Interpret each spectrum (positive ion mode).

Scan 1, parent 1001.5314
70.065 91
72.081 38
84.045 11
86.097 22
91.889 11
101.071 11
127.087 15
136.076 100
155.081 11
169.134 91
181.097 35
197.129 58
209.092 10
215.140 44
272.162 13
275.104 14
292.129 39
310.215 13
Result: Fragment formulas: 197.129 C10H17N2O2+, 169.134 C9H17N2O+, 136.076 C8H10NO+, 70.065 C4H8N+. [M+H]+ of C47H72N10O14; probably CC(C)CC(NC(=O)C(NC(=O)C1CCCN1C(=O)C(CCC(=O)O)NC(=O)C(CCC(N)=O)NC(=O)C(N)Cc1ccc(O)cc1)C(C)C)C(=O)NCC(=O)N1CCCC1C(=O)NC(C(=O)O)C(C)C or a near isomer. Class: Carboxylic acids and derivatives. Confidence 0.73. tR 5.2 min.
Possible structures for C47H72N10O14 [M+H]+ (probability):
- CC(C)CC(NC(=O)C(NC(=O)C1CCCN1C(=O)C(CCC(=O)O)NC(=O)C(CCC(N)=O)NC(=O)C(N)Cc1ccc(O)cc1)C(C)C)C(=O)NCC(=O)N1CCCC1C(=O)NC(C(=O)O)C(C)C, p=73%
- other, p=27%

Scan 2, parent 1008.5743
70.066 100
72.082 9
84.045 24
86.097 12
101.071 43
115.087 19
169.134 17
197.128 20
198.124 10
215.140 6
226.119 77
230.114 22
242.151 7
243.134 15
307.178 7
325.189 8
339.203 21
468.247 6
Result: Peaks explained: 226.119 C10H16N3O3+, 101.071 C4H9N2O+, 70.066 C4H8N+. Best ion formula, uncertain: C46H78N11O14+. Confidence 0.89. tR 5.3 min.

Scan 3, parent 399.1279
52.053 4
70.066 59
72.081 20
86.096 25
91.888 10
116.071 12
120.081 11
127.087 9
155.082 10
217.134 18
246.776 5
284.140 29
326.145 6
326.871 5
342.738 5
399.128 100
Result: [M+Na]+ of C17H20N4O6; a weak lead is Riboflavin, Cc1cc2nc3c(=O)[nH]c(=O)nc-3n(CC(O)C(O)C(O)CO)c2cc1C or something close to it. Another ion of the same compound would help confirm this. Confidence 0.53. tR 5.4 min.

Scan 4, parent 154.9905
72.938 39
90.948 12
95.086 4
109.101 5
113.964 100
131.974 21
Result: Reads as inorganic or metal-containing ion. Confidence 0.80. tR 5.5 min.

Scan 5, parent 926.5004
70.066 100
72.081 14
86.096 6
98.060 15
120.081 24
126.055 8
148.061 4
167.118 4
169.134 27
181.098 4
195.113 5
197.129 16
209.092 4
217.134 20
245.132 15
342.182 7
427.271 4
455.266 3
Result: Fragments: 217.134 C13H17N2O+, 197.129 C10H17N2O2+, 169.134 C9H17N2O+, 120.081 C8H10N+, 98.060 C5H8NO+, 70.066 C4H8N+. [M+H]+ of C45H67N9O12; a weak lead is CCC(C)C(NC(=O)C(Cc1ccccc1)NC(=O)C1CCCN1C(=O)C1CCCN1C(=O)C(N)C(C)C)C(=O)NC(CCC(N)=O)C(=O)N1CCCC1C(=O)NC(CCC(=O)O)C(=O)O or something close to it. Confidence 0.52. tR 5.4 min.
Possible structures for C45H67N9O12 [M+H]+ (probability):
- CCC(C)C(NC(=O)C(Cc1ccccc1)NC(=O)C1CCCN1C(=O)C1CCCN1C(=O)C(N)C(C)C)C(=O)NC(CCC(N)=O)C(=O)N1CCCC1C(=O)NC(CCC(=O)O)C(=O)O, p=15%
- CC(C)CC(NC(=O)C(Cc1ccccc1)NC(=O)C1CCCN1C(=O)C1CCCN1C(=O)C(N)C(C)C)C(=O)NC(CCC(N)=O)C(=O)N1CCCC1C(=O)NC(CCC(=O)O)C(=O)O (in silico), p=4%
- other, p=81%

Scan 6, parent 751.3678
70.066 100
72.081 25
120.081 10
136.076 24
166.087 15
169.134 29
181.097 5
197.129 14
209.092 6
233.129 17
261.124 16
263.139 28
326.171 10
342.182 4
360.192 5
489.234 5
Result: Assigned ions: 169.134 C9H17N2O+, 70.066 C4H8N+. [M+H]+ of C38H50N6O10; a weak lead is CC(C)C(NC(=O)C1CCCN1C(=O)C(N)Cc1ccc(O)cc1)C(=O)NC(CCC(=O)O)C(=O)N1CCCC1C(=O)NC(Cc1ccccc1)C(=O)O or something close to it. Class: Carboxylic acids and derivatives. Confidence 0.63. tR 5.3 min.
Possible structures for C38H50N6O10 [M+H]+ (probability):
- CC(C)C(NC(=O)C1CCCN1C(=O)C(N)Cc1ccc(O)cc1)C(=O)NC(CCC(=O)O)C(=O)N1CCCC1C(=O)NC(Cc1ccccc1)C(=O)O, p=63%
- other, p=37%

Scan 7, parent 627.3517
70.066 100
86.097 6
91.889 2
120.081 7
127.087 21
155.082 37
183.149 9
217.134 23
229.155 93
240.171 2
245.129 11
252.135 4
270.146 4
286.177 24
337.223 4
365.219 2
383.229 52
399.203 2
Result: Main product ions: 229.155 C11H21N2O3+, 70.066 C4H8N+. [M+H]+ of C32H46N6O7; probably Isoleucine, L-prolyl-phenylalanyl-prolylglycyl-prolyl-, CCC(C)C(NC(=O)C1CCCN1C(=O)CNC(=O)C1CCCN1C(=O)C(Cc1ccccc1)NC(=O)C1CCCN1)C(=O)O or a near isomer. Class: Polypeptides. Confidence 0.74. tR 5.3 min.
Possible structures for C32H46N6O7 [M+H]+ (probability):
- Isoleucine, L-prolyl-phenylalanyl-prolylglycyl-prolyl-, CCC(C)C(NC(=O)C1CCCN1C(=O)CNC(=O)C1CCCN1C(=O)C(Cc1ccccc1)NC(=O)C1CCCN1)C(=O)O, p=74%
- other, p=26%

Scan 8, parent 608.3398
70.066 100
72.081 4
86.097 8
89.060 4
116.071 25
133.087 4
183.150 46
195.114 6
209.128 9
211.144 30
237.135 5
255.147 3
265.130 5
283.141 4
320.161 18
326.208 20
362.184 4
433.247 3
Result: Peaks explained: 183.150 C10H19N2O+, 70.066 C4H8N+. Ion C28H46N7O8+, likely [M+H]+ of C28H45N7O8; structure open. Confidence 0.79. tR 5.2 min.

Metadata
Species: Clostridium sp
Instrument: Q Exactive
Study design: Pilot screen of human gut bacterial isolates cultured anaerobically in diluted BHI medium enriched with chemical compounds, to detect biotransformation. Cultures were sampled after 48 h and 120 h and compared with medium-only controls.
Time: 120 h
Extract: methanol-water (1:1)
Method: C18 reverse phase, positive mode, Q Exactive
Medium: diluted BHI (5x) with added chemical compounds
Setting: anaerobic culture
Data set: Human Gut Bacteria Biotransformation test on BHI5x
